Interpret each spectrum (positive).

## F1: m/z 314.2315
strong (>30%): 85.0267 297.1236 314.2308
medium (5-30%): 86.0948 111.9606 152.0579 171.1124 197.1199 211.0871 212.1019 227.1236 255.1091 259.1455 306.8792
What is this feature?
Ion formula probably C17H32NO4+. RT 361 s.

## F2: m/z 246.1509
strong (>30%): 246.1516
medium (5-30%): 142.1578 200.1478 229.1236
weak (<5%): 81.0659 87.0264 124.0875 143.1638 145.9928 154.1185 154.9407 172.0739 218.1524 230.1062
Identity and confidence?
Ion formula probably C12H24NO2S+. (p = 0.59). RT 365 s.
Peak formulas, by exact mass: 87.0264 = C4H7S+ | 142.1578 = C9H20N+ | 229.1236 = C12H21O2S+ loss of NH3 | 246.1516 = precursor

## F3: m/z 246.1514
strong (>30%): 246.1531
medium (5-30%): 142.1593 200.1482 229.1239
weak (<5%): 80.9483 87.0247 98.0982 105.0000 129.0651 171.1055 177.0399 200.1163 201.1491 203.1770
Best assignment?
Losses from the precursor: NH3 to 229.1239. Formula: undetermined. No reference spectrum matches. RT 366 s.

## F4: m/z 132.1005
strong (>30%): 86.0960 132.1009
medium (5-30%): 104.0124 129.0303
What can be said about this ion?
Ion C6H14NO2+, likely [M+H]+ of C6H13NO2; structure open. This scan alone may not settle the call. (p = 0.72). RT 367 s.
Possible structures for C6H13NO2 [M+H]+ (probability): Isoleucine, CCC(C)C(N)C(=O)O, p=0.25 | Leucine, CC(C)CC(N)C(=O)O, p=0.03 | something else, p=0.72
Peak formulas, by exact mass: 86.0960 = C5H12N+ loss of CH2O2 | 132.1009 = precursor

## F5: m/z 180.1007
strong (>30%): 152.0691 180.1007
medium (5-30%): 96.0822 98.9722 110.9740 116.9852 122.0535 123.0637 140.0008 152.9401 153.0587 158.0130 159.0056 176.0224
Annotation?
Composition C10H14NO2+; not identified further. This scan alone may not settle the call. RT 367 s.

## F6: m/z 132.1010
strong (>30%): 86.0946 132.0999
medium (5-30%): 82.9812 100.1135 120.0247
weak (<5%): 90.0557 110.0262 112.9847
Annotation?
Composition C6H14NO2+; not identified further. This scan alone may not settle the call. RT 369 s.

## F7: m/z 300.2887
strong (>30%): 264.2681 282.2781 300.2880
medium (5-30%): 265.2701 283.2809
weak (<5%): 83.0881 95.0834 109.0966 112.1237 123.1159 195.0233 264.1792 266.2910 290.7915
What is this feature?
Ion formula probably C18H38NO2+. This scan alone may not settle the call. (p = 0.82). RT 372 s.
Peak formulas, by exact mass: 264.2681 = C18H34N+ loss of 2 H2O | 282.2781 = C18H36NO+ loss of H2O | 300.2880 = precursor

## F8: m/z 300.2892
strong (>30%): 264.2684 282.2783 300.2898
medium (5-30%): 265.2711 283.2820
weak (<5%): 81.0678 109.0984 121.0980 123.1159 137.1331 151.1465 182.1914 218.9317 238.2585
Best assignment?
Ion formula probably C18H38NO2+. This scan alone may not settle the call. (p = 0.83). RT 373 s.
Peak formulas, by exact mass: 123.1159 = C9H15+ | 264.2684 = C18H34N+ loss of 2 H2O | 282.2783 = C18H36NO+ loss of H2O | 300.2898 = precursor

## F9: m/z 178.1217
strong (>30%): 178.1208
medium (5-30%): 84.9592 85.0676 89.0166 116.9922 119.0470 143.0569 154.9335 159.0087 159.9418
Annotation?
Ion formula probably C11H16NO+. RT 373 s.

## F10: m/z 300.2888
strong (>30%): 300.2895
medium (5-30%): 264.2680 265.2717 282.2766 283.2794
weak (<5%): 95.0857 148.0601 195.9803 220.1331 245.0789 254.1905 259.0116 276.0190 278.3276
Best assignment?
Ion formula probably C18H38NO2+. This scan alone may not settle the call. (p = 0.83). RT 374 s.
Peak formulas, by exact mass: 95.0857 = C7H11+ | 264.2680 = C18H34N+ loss of 2 H2O | 282.2766 = C18H36NO+ loss of H2O | 300.2895 = precursor

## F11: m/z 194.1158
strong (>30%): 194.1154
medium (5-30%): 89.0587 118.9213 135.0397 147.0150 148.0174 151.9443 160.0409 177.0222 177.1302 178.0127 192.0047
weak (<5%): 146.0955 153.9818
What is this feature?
Ion formula probably C11H16NO2+. This scan alone may not settle the call. RT 377 s.

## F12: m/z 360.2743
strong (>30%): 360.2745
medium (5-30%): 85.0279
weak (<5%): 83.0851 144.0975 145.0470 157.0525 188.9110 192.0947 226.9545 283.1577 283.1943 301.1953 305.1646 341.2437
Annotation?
Ion formula probably C19H38NO5+. Likely class: Fatty Acyls. (p = 0.85). RT 379 s.
Peak formulas, by exact mass: 83.0851 = C6H11+ | 85.0279 = C4H5O2+ | 360.2745 = precursor

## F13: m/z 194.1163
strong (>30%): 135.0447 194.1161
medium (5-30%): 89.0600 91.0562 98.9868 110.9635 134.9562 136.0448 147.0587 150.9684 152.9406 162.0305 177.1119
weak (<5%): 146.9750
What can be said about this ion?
Ion formula probably C11H16NO2+. RT 381 s.

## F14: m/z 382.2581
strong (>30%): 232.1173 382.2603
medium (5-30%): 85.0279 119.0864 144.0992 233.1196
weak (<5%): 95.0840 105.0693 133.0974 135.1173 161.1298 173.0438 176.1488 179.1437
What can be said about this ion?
Small ions: 105.0693 C8H9+, 85.0279 C4H5O2+. Formula: undetermined. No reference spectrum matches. RT 383 s.

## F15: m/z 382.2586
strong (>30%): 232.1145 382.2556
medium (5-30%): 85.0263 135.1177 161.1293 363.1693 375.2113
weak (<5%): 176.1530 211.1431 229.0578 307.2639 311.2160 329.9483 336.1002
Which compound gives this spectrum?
Ion formula probably C21H36NO5+. This scan alone may not settle the call. RT 384 s.

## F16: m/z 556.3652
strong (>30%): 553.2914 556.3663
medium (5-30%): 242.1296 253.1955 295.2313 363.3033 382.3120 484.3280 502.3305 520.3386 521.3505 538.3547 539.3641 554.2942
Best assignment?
Ion C30H54NO6S+, likely [M+H]+ of C30H53NO6S; structure open. Likely class: Steroids and steroid derivatives. This scan alone may not settle the call. (p = 0.91). RT 386 s.
Peak formulas, by exact mass: 242.1296 = C16H18O2+• | 253.1955 = C16H29S+ | 382.3120 = C23H44NOS+ | 502.3305 = C30H48NO3S+ loss of 3 H2O | 520.3386 = C30H50NO4S+ loss of 2 H2O | 521.3505 = C30H51NO4S+• | 538.3547 = C30H52NO5S+ loss of H2O | 539.3641 = C30H53NO5S+• | 556.3663 = precursor

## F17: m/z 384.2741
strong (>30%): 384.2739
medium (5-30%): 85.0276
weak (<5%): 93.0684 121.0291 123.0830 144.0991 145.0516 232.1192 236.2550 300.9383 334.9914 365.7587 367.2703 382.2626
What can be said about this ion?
Ion formula probably C21H38NO5+. Likely class: Fatty Acyls. (p = 0.83). RT 386 s.
Peak formulas, by exact mass: 85.0276 = C4H5O2+ | 93.0684 = C7H9+ | 145.0516 = C9H7NO+• | 384.2739 = precursor

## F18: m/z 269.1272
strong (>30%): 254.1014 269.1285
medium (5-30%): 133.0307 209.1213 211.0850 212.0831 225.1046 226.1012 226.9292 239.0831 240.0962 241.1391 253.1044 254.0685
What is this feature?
Ion formula probably C16H17N2O2+. RT 387 s.

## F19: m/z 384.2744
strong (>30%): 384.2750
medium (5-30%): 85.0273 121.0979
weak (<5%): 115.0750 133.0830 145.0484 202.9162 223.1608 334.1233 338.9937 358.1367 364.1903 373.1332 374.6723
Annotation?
Ion formula probably C21H38NO5+. RT 388 s.

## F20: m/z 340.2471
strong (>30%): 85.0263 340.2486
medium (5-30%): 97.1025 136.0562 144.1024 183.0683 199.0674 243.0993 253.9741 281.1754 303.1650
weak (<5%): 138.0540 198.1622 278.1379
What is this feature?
Ion formula probably C19H34NO4+. This scan alone may not settle the call. RT 390 s.

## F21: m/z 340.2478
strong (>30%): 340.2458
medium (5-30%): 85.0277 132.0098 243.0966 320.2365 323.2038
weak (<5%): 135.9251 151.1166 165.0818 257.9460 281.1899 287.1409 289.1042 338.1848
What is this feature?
Ion formula probably C19H34NO4+. RT 391 s.

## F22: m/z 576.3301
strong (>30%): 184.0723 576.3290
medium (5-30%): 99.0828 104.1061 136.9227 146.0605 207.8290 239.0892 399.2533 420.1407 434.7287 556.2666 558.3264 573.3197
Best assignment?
Small ions: 104.1061 C5H14NO+. Formula: undetermined. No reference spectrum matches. RT 393 s.

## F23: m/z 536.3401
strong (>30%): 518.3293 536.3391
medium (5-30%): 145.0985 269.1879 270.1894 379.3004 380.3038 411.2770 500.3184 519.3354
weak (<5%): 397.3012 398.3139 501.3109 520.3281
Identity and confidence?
Ion formula probably C30H50NO5S+. (p = 0.59). RT 393 s.
Peak formulas, by exact mass: 269.1879 = C19H25O+ | 379.3004 = C24H43OS+ | 411.2770 = C23H41NO3S+• | 500.3184 = C30H46NO3S+ loss of 2 H2O | 518.3293 = C30H48NO4S+ loss of H2O | 536.3391 = precursor

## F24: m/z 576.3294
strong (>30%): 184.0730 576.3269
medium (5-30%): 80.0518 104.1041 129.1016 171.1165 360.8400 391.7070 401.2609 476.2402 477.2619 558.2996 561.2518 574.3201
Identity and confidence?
Ion formula probably C28H51NO9P+. RT 394 s.

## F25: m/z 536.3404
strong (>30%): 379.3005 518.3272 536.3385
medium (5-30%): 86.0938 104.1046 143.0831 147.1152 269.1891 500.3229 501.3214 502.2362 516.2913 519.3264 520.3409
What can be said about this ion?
Ion formula probably C30H50NO5S+. This scan alone may not settle the call. (p = 0.70). RT 395 s.
Peak formulas, by exact mass: 147.1152 = C11H15+ | 269.1891 = C19H25O+ | 379.3005 = C24H43OS+ | 501.3214 = C30H47NO3S+• | 518.3272 = C30H48NO4S+ loss of H2O | 536.3385 = precursor

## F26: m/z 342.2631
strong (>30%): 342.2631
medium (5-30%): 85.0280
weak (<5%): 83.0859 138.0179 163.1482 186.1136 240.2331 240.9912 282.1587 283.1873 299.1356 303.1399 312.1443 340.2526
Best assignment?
Ion formula probably C19H36NO4+. Likely class: Fatty Acyls. (p = 0.89). RT 402 s.
Peak formulas, by exact mass: 83.0859 = C6H11+ | 85.0280 = C4H5O2+ | 283.1873 = C16H27O4+ loss of C3H9N | 342.2631 = precursor

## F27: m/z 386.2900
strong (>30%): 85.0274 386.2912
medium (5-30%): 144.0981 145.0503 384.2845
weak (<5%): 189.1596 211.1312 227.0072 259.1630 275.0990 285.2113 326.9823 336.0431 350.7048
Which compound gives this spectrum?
Small ions: 85.0274 C4H5O2+. Formula: undetermined. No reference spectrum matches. RT 402 s.

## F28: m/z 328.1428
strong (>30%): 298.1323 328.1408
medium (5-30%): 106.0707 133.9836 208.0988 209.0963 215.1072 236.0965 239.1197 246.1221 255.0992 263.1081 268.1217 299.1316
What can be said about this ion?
Losses from the precursor: CH2O to 298.1323, C2H4O2 to 268.1217. Formula: undetermined. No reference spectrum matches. RT 403 s.

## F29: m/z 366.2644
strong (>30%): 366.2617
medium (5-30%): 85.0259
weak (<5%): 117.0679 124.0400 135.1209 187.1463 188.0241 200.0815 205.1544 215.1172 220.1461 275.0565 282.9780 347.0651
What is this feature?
Ion formula probably C21H36NO4+. This scan alone may not settle the call. RT 405 s.

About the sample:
Species: Mus musculus
Mass spectrometer: maXis
Sample: health: autism spectrum disorder model
Study: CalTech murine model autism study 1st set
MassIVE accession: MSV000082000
